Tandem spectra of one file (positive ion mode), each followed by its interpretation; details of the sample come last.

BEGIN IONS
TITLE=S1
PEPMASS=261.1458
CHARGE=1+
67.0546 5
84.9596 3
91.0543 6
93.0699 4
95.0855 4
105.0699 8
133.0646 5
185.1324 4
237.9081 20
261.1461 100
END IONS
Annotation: Ion formula probably C14H22NaO3+. Another ion of the same compound would help confirm this. (p = 0.53). tR 5.0 min.
Peak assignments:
  67.0546 C5H7+
  91.0543 C7H7+
  93.0699 C7H9+
  95.0855 C7H11+
  105.0699 C8H9+
  133.0646 C9H9O+
  185.1324 C14H17+ (H5NaO3 lost)
  261.1461 C14H22NaO3+ (precursor)

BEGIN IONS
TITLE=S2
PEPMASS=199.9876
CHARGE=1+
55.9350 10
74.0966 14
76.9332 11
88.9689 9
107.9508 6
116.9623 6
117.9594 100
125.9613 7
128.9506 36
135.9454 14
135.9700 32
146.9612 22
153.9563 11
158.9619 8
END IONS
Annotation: Likely inorganic or metal-containing ion. (p = 0.80). tR 5.0 min.

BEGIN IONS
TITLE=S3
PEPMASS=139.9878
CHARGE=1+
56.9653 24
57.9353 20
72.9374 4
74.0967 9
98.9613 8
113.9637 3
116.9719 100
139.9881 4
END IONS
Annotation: Likely inorganic or metal-containing ion. (p = 0.80). tR 5.0 min.

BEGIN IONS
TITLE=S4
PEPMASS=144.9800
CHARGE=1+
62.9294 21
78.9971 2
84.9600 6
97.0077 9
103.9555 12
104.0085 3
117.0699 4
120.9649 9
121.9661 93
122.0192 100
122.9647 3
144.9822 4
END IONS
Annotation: Likely inorganic or metal-containing ion. (p = 0.80). tR 5.0 min.

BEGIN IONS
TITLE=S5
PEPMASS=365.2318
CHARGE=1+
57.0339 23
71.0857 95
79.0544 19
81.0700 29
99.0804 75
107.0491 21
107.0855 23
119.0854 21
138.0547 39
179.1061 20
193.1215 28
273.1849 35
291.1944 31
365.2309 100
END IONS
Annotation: Ion formula probably C21H33O5+. A better scan would help confirm this. (p = 0.88). tR 5.0 min.
Peak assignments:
  57.0339 C3H5O+
  71.0857 C5H11+
  79.0544 C6H7+
  81.0700 C6H9+
  99.0804 C6H11O+
  107.0491 C7H7O+
  107.0855 C8H11+
  119.0854 C9H11+
  179.1061 C11H15O2+
  193.1215 C12H17O2+
  273.1849 C18H25O2+ (C3H8O3 lost)
  291.1944 C18H27O3+ (C3H6O2 lost)
  365.2309 C21H33O5+ (precursor)

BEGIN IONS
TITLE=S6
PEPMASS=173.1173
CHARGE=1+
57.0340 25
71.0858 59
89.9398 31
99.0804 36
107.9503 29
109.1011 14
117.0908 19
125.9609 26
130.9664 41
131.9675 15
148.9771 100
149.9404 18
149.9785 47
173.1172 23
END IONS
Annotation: Ion formula C9H17O3+; adduct and structure open. A better scan would help confirm this. Much of the strong signal is not assigned to this ion. tR 5.0 min.

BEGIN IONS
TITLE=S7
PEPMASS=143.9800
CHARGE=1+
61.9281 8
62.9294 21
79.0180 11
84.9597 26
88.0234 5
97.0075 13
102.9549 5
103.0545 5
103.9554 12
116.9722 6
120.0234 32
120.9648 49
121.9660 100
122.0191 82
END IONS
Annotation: Likely inorganic or metal-containing ion. (p = 0.80). tR 5.1 min.

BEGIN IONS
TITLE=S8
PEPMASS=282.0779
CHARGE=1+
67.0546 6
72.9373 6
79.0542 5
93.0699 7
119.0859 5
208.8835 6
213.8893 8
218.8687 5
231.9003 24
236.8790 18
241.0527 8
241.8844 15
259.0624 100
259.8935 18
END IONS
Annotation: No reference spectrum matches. No formula scored well. Low-mass fragments fit 119.0859 C9H11+, 93.0699 C7H9+, 79.0542 C6H7+, 67.0546 C5H7+. tR 5.1 min.

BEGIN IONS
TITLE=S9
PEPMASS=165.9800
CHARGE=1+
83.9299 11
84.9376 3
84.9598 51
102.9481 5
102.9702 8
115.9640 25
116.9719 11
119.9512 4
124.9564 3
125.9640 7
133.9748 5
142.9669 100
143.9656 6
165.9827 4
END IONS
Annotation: Likely inorganic or metal-containing ion. (p = 0.80). tR 5.2 min.

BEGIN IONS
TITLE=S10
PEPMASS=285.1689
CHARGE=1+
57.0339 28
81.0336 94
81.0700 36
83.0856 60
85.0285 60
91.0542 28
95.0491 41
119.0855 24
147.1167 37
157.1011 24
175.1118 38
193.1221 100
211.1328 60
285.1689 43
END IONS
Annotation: Likely formula C15H24O5 ([M+H]+, ion C15H25O5+). Class: Fatty Acyls. (p = 0.73). tR 5.2 min.
Peak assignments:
  57.0339 C3H5O+
  81.0336 C5H5O+
  81.0700 C6H9+
  83.0856 C6H11+
  85.0285 C4H5O2+
  91.0542 C7H7+
  95.0491 C6H7O+
  119.0855 C9H11+
  147.1167 C11H15+
  157.1011 C12H13+
  175.1118 C12H15O+
  193.1221 C12H17O2+ (C3H8O3 lost)
  211.1328 C12H19O3+ (C3H6O2 lost)
  285.1689 C15H25O5+ (precursor)
Candidates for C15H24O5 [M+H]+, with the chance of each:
  O=C(CCCCCCCc1ccco1)OCC(O)CO (in silico): 0.11
  CCC=CCC1C(=O)CCC1CC(=O)OCC(O)CO: 0.10
  something else: 0.79

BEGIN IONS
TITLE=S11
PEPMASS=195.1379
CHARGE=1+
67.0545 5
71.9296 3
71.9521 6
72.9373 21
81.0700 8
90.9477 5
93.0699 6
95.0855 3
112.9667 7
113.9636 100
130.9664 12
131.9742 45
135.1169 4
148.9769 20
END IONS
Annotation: Likely formula C12H18O2 ([M+H]+, ion C12H19O2+). Much of the strong signal is not assigned to this ion. tR 5.2 min.

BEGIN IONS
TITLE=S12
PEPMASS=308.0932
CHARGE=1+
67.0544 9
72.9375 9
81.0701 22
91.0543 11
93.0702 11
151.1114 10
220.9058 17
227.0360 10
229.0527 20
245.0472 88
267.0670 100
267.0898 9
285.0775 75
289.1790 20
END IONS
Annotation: Probably not a sample metabolite as such: iron adduct ion, FeC14H22NO3+. (p = 0.56). tR 5.3 min.

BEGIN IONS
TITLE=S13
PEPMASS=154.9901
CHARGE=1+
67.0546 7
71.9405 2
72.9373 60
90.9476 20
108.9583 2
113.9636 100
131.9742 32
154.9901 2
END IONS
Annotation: Likely inorganic or metal-containing ion. (p = 0.80). tR 5.3 min.

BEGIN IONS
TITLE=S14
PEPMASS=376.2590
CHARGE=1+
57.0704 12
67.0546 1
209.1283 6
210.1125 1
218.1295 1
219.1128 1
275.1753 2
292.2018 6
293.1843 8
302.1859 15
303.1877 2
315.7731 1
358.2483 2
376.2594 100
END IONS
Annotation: [M+H]+ of C21H33N3O3, probably CC(C)(C)C(=O)Nc1cc(NC(=O)C(C)(C)C)cc(NC(=O)C(C)(C)C)c1. Class: Benzene and substituted derivatives. (p = 0.76). tR 5.3 min.
Peak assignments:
  57.0704 C4H9+
  67.0546 C5H7+
  209.1283 C11H17N2O2+
  210.1125 C11H16NO3+
  218.1295 C12H16N3O+
  219.1128 C12H15N2O2+
  275.1753 C16H23N2O2+
  292.2018 C16H26N3O2+ (C5H8O lost)
  302.1859 C17H24N3O2+ (C4H10O lost)
  358.2483 C21H32N3O2+ (H2O lost)
  376.2594 C21H34N3O3+ (precursor)
Candidates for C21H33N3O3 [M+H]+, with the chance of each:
  CC(C)(C)C(=O)Nc1cc(NC(=O)C(C)(C)C)cc(NC(=O)C(C)(C)C)c1: 0.76
  something else: 0.24

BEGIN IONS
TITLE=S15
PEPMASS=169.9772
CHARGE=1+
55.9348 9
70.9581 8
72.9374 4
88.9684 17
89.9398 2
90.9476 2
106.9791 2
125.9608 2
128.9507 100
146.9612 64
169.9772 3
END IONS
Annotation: Likely inorganic or metal-containing ion. (p = 0.80). tR 5.4 min.

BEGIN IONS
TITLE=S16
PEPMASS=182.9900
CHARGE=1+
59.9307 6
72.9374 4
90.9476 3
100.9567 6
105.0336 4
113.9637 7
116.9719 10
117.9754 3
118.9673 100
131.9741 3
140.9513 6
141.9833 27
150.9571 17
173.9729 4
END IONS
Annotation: Likely inorganic or metal-containing ion. (p = 0.80). tR 5.4 min.

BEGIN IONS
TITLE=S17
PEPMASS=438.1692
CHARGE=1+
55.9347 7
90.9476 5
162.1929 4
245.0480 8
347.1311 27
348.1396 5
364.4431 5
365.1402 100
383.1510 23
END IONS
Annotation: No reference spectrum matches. Ranked ion formulas (unconfirmed): C20H28N3O6S+, score 0.66. The first would be C20H27N3O6S as [M+H]+. Under C20H28N3O6S+: peaks explained: 347.1311 C19H23O4S+, 245.0480 C10H13O5S+. tR 5.4 min.

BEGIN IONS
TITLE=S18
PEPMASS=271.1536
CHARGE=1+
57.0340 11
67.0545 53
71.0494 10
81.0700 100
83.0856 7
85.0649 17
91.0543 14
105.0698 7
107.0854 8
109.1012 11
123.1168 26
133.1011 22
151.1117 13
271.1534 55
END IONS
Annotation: Ion formula probably C14H23O5+. (p = 0.74). tR 5.4 min.
Peak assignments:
  57.0340 C3H5O+
  67.0545 C5H7+
  71.0494 C4H7O+
  81.0700 C6H9+
  83.0856 C6H11+
  85.0649 C5H9O+
  91.0543 C7H7+
  105.0698 C8H9+
  107.0854 C8H11+
  109.1012 C8H13+
  123.1168 C9H15+
  133.1011 C10H13+
  151.1117 C10H15O+
  271.1534 C14H23O5+ (precursor)

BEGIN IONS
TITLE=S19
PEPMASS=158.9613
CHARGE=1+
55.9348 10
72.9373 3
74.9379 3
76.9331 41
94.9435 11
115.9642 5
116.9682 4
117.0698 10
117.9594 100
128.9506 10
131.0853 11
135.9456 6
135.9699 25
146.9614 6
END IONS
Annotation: Likely inorganic or metal-containing ion. (p = 0.80). tR 5.4 min.

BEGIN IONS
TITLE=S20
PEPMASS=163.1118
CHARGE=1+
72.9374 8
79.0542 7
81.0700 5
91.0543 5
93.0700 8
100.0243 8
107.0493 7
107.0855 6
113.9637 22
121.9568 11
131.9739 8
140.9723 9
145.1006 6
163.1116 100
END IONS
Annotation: Ion formula probably C11H15O+. tR 5.5 min.

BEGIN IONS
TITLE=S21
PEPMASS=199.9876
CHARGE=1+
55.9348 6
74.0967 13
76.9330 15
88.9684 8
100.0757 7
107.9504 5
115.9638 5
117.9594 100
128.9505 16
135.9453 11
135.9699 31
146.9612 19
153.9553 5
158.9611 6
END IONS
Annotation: Likely inorganic or metal-containing ion. (p = 0.80). tR 5.5 min.

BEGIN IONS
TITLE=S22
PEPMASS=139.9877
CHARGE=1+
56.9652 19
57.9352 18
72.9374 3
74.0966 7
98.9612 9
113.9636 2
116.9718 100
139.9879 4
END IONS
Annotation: Likely inorganic or metal-containing ion. (p = 0.80). tR 5.5 min.

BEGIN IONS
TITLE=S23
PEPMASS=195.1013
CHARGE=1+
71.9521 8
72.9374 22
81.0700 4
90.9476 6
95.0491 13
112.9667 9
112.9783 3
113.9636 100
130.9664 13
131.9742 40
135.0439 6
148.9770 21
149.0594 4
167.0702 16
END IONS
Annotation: Likely formula C11H14O3 ([M+H]+, ion C11H15O3+). Much of the strong signal is not assigned to this ion. tR 5.5 min.

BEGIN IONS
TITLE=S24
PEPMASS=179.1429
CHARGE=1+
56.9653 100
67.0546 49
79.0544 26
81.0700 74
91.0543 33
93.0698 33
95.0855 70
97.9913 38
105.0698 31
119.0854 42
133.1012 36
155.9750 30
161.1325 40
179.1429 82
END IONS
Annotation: Ion formula C12H19O+; adduct and structure open. (p = 0.99). tR 5.6 min.
Peak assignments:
  67.0546 C5H7+
  79.0544 C6H7+
  81.0700 C6H9+ (C6H10O lost)
  91.0543 C7H7+ (C5H12O lost)
  93.0698 C7H9+ (C5H10O lost)
  95.0855 C7H11+ (C5H8O lost)
  105.0698 C8H9+ (C4H10O lost)
  119.0854 C9H11+ (C3H8O lost)
  133.1012 C10H13+ (C2H6O lost)
  161.1325 C12H17+ (H2O lost)
  179.1429 C12H19O+ (precursor)

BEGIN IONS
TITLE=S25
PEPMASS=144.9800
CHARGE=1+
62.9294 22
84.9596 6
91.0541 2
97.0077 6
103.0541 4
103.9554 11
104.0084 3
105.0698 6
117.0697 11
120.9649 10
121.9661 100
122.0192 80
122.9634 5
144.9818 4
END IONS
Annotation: Likely inorganic or metal-containing ion. (p = 0.80). tR 5.6 min.

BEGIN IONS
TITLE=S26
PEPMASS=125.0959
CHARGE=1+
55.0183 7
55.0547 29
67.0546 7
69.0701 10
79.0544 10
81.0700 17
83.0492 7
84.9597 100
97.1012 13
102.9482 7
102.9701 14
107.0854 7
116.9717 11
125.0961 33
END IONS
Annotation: Ion formula C8H13O+; adduct and structure open. Much of the strong signal is not assigned to this ion. tR 5.6 min.

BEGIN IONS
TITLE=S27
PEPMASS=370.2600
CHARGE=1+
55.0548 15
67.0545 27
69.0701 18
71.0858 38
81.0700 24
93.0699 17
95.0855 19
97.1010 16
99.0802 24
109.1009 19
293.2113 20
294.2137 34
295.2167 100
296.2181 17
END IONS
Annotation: Ion formula probably C20H36NO5+. (p = 0.70). tR 5.6 min.
Peak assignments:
  55.0548 C4H7+
  67.0545 C5H7+
  69.0701 C5H9+
  71.0858 C5H11+
  81.0700 C6H9+
  93.0699 C7H9+
  95.0855 C7H11+
  97.1010 C7H13+
  99.0802 C6H11O+
  109.1009 C8H13+
  293.2113 C18H29O3+ (C2H7NO2 lost)

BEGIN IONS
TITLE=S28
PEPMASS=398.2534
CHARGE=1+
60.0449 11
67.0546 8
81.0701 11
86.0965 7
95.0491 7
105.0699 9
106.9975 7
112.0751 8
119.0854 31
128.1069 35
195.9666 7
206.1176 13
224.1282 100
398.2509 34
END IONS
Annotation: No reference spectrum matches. Ranked ion formulas (unconfirmed): C21H36NO6+, score 0.78. Under C21H36NO6+: fragment formulas: 224.1282 C12H18NO3+, 206.1176 C12H16NO2+, 119.0854 C9H11+, 106.9975 C2H3O5+, 105.0699 C8H9+, 95.0491 C6H7O+, 81.0701 C6H9+, 67.0546 C5H7+. tR 5.6 min.

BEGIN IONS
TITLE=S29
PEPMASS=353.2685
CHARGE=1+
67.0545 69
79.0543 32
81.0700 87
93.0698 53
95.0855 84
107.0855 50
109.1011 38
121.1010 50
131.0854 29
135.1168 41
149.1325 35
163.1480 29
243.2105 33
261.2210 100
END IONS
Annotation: Tentatively the lipid MG 18:3 (C21H36O4, [M+H]+). (p = 0.57). tR 5.6 min.
Peak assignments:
  67.0545 C5H7+
  79.0543 C6H7+
  81.0700 C6H9+
  93.0698 C7H9+
  95.0855 C7H11+
  107.0855 C8H11+
  109.1011 C8H13+
  121.1010 C9H13+
  131.0854 C10H11+
  135.1168 C10H15+
  149.1325 C11H17+
  163.1480 C12H19+
  243.2105 C18H27+
  261.2210 C18H29O+ (C3H8O3 lost)

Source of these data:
Source: Mus musculus
Acquired on: Q Exactive
This injection: material: ovary; method: C18 reverse phase, positive ESI, Q Exactive; extract: methanol-water (1:1); sex: female
Study: ABX 3D Mouse Plates 17-21
Accession: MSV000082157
